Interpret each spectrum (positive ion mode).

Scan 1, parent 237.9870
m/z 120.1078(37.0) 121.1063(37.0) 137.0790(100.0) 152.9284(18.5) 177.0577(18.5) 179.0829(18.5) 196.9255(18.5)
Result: Likely inorganic or metal-containing ion. This scan alone may not settle the call. Observed at 282 s.

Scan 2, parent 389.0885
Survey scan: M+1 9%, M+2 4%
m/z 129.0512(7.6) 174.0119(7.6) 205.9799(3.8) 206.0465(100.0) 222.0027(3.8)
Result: Ranked ion formulas (unconfirmed): C15H18N4NaO5S+ 0.08. Observed at 282 s.

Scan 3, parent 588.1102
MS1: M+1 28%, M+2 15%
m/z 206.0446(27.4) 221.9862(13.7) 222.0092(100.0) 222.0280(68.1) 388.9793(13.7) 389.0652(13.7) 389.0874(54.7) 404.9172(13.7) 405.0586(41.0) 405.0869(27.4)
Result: Ranked ion formulas (unconfirmed): C28H23NNaO12+ 0.14. Observed at 282 s.

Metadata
Organism: Homo sapiens
Mass spectrometer: ABI Sciex 6600 TripleTOF
Study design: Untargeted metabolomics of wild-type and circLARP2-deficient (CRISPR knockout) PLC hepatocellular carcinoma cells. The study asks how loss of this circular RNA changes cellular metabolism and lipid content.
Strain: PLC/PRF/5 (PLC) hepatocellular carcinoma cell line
Material: Cultured cells
Genotype: circLARP2 knockout
This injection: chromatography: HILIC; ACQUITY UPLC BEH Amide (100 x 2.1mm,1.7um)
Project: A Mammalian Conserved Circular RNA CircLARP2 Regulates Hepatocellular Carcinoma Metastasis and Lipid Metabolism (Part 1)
